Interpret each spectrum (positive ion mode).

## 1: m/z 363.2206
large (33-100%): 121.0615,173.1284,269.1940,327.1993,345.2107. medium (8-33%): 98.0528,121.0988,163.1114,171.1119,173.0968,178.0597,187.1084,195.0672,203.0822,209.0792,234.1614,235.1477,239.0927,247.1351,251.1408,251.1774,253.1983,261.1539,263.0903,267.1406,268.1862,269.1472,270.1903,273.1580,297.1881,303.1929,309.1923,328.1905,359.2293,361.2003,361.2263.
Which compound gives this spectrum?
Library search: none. Formula: undetermined. Losses from the precursor: H2O to 345.2107, 2 H2O to 327.1993. Retention time: 3.8 min.

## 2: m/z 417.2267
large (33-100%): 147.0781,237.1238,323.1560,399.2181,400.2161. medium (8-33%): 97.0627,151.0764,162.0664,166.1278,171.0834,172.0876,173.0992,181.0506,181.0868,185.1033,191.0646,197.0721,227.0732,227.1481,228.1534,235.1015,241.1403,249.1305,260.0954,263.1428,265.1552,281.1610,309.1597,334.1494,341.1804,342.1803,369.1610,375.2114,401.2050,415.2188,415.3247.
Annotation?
Ion formula C24H33O6+; adduct and structure open. A better scan would help confirm this. Much of the strong signal is not assigned to this ion. Retention time: 4.3 min.

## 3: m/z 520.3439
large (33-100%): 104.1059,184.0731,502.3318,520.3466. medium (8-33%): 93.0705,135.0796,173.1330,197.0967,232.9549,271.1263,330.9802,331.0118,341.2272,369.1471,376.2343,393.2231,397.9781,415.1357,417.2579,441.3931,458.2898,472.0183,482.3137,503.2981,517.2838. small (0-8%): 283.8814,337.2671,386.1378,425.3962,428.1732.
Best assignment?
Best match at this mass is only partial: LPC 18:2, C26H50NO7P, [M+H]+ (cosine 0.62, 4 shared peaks). Formula: undetermined. Losses from the precursor: H2O to 502.3318. Low-mass fragments fit 173.1330 C13H17+, 104.1059 C5H14NO+, 93.0705 C7H9+. Often a marker: 104.1059 (choline); isomers are possible. Retention time: 5.7 min.

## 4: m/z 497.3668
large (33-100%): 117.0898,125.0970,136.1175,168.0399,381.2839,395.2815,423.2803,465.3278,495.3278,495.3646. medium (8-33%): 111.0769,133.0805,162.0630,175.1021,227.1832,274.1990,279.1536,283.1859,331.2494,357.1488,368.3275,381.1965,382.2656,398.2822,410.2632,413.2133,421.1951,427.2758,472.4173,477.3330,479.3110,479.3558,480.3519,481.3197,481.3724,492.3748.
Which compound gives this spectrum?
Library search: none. Formula: undetermined. Losses from the precursor: H2O to 479.3558. Low-mass fragments fit 125.0970 C8H13O+. Retention time: 7.4 min.

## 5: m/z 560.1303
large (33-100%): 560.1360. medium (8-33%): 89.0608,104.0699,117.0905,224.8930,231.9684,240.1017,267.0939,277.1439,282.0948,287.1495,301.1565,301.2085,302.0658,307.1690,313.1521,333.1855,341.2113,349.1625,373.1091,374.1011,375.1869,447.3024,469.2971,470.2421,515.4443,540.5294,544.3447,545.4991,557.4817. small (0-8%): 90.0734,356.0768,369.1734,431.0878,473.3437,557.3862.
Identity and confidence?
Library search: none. Formula: undetermined. Losses from the precursor: C5H7NO3 to 431.0878. Low-mass fragments fit 104.0699 C4H10NO2+, 89.0608 C4H9O2+. Often a marker: 89.0608 (polyethylene glycol unit); isomers are possible. Retention time: 7.5 min.

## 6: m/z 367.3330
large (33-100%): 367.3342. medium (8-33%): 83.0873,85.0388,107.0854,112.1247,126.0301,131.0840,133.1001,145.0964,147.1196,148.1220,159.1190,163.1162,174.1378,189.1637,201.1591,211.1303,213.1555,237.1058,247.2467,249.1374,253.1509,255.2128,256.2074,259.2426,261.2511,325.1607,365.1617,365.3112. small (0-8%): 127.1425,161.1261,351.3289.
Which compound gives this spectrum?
Ion formula C27H43+; adduct and structure open. A better scan would help confirm this. Much of the strong signal is not assigned to this ion. Retention time: 7.9 min.

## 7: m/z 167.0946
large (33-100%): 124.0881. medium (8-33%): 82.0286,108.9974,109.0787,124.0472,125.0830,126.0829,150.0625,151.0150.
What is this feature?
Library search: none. Formula: undetermined. Losses from the precursor: C2H2O to 125.0830, HNCO to 124.0881. Retention time: 8.6 min.

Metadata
Organism or sample type: Homo sapiens
MS platform: maXis
Preparation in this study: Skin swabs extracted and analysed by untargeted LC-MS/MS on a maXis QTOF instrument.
Material: skin swab
Clinical group: psoriasis
Project: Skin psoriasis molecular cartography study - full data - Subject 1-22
